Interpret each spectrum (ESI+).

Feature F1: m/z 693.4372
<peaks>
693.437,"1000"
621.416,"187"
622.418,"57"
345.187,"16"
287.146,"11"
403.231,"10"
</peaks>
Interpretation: Ion C33H66NaO13+, likely [M+Na]+ of C33H66O13; structure open. This ion alone may not settle the call. Confidence 0.89. tR 520 s.
Peak formulas, by exact mass: 693.437 precursor; 621.416 C30H62NaO11+; 345.187 C15H30NaO7+; 287.146 C12H24NaO6+

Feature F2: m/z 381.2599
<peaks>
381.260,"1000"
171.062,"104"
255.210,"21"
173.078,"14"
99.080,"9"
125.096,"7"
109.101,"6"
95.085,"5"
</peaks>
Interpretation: Ion formula probably C20H38NaO5+. Confidence 0.65. tR 522 s.
Peak formulas, by exact mass: 381.260 precursor; 255.210 C19H27+; 173.078 C6H14NaO4+; 171.062 C6H12NaO4+; 125.096 C8H13O+; 109.101 C8H13+; 99.080 C6H11O+; 95.085 C7H11+

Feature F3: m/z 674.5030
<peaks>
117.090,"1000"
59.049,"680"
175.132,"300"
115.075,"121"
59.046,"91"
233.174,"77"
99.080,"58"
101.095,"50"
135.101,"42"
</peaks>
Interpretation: Likely PPG (11), CC(O)COC(C)COC(C)COC(C)COC(C)COC(C)COC(C)COC(C)COC(C)COC(C)COC(C)CO (C33H68O12, [M+NH4]+). Class: Organooxygen compounds. Confidence 0.88. tR 523 s.
Possible structures for C33H68O12 [M+NH4]+ (probability): PPG (11), CC(O)COC(C)COC(C)COC(C)COC(C)COC(C)COC(C)COC(C)COC(C)COC(C)COC(C)CO: 0.88; not listed: 0.12
Peak formulas, by exact mass: 233.174 C12H25O4+; 175.132 C9H19O3+; 135.101 C6H15O3+; 117.090 C6H13O2+; 115.075 C6H11O2+; 101.095 C6H13O+; 99.080 C6H11O+; 59.049 C3H7O+

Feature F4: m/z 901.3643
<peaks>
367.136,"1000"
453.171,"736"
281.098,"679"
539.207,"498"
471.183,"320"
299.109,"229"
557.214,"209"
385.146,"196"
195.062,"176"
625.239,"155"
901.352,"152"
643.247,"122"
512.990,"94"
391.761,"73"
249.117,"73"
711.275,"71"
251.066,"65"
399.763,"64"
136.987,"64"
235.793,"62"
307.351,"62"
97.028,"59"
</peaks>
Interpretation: Likely CC(O)CC(=O)OC(C)CC(=O)OC(C)CC(=O)OC(C)CC(=O)OC(C)CC(=O)OC(C)CC(=O)OC(C)CC(=O)OC(C)CC(=O)OC(C)CC(=O)OC(C)CC(=O)O (C40H62O21, [M+Na]+). Class: Carboxylic acids and derivatives. Confidence 0.74. tR 528 s.
Possible structures for C40H62O21 [M+Na]+ (probability): CC(O)CC(=O)OC(C)CC(=O)OC(C)CC(=O)OC(C)CC(=O)OC(C)CC(=O)OC(C)CC(=O)OC(C)CC(=O)OC(C)CC(=O)OC(C)CC(=O)OC(C)CC(=O)O: 0.74; not listed: 0.26
Peak formulas, by exact mass: 539.207 C24H36NaO12+; 453.171 C20H30NaO10+; 385.146 C16H26NaO9+; 367.136 C16H24NaO8+; 299.109 C12H20NaO7+; 281.098 C12H18NaO6+; 251.066 C14H12NaO3+; 195.062 C8H12NaO4+; 97.028 C5H5O2+

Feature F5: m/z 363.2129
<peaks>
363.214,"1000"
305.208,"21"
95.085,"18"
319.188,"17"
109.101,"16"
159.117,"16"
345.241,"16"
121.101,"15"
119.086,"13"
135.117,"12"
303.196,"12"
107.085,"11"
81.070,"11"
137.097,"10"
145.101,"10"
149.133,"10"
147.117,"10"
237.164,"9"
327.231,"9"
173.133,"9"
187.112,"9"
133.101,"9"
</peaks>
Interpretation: Ion formula probably C19H32NaO5+. Confidence 0.73. tR 529 s.
Peak formulas, by exact mass: 363.214 precursor; 305.208 C17H30NaO3+; 159.117 C12H15+; 147.117 C11H15+; 145.101 C11H13+; 135.117 C10H15+; 133.101 C10H13+; 121.101 C9H13+; 119.086 C9H11+; 109.101 C8H13+; 107.085 C8H11+; 95.085 C7H11+; 81.070 C6H9+

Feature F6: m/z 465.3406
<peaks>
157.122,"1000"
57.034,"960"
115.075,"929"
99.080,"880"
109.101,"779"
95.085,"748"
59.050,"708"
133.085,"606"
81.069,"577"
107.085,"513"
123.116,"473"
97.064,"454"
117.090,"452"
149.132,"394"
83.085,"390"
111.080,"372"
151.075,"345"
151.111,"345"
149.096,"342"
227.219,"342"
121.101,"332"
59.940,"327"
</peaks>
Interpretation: Ion formula probably C24H49O8+. Confidence 0.59. tR 530 s.
Possible structures for C24H48O8 [M+H]+ (probability): CCCCCCCCCCCC(=O)OCCOCCOCCOCCOCCOCCO: 0.06; 10,11-dihydroxy-9,12-bis(3-hydroxypropoxy)octadecanoic acid, CCCCCCC(OCCCO)C(O)C(O)C(CCCCCCCC(=O)O)OCCCO: 0.04; not listed: 0.90
Peak formulas, by exact mass: 157.122 C9H17O2+; 151.111 C10H15O+; 151.075 C9H11O2+; 149.132 C11H17+; 149.096 C10H13O+; 133.085 C6H13O3+; 123.116 C9H15+; 121.101 C9H13+; 117.090 C6H13O2+; 115.075 C6H11O2+; 111.080 C7H11O+; 109.101 C8H13+; 107.085 C8H11+; 99.080 C6H11O+; 97.064 C6H9O+; 95.085 C7H11+; 83.085 C6H11+; 81.069 C6H9+; 59.050 C3H7O+; 57.034 C3H5O+

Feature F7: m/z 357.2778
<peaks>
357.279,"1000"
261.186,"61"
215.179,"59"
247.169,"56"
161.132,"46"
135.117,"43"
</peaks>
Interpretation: Ion formula probably C24H37O2+. Confidence 0.83. tR 531 s.
Peak formulas, by exact mass: 357.279 precursor; 247.169 C16H23O2+; 215.179 C16H23+; 161.132 C12H17+; 135.117 C10H15+

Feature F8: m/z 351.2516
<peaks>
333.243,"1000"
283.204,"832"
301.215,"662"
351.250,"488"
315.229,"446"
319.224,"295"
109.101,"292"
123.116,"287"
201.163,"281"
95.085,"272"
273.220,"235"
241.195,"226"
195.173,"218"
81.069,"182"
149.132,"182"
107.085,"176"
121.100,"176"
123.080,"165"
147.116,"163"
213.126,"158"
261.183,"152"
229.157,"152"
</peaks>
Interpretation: Ion C21H35O4+, likely [M+H]+ of C21H34O4; structure open. Class: Prenol lipids. Confidence 0.90. tR 538 s.
Peak formulas, by exact mass: 351.250 precursor; 319.224 C20H31O3+; 301.215 C20H29O2+; 283.204 C20H27O+; 273.220 C19H29O+; 261.183 C17H25O2+; 201.163 C15H21+; 195.173 C13H23O+; 149.132 C11H17+; 147.116 C11H15+; 123.116 C9H15+; 123.080 C8H11O+; 121.100 C9H13+; 109.101 C8H13+; 107.085 C8H11+; 95.085 C7H11+; 81.069 C6H9+

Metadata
Source given for the study: environmental samples
Instrument: LTQ Orbitrap Elite
Material: sea spray aerosol on filter
Dataset: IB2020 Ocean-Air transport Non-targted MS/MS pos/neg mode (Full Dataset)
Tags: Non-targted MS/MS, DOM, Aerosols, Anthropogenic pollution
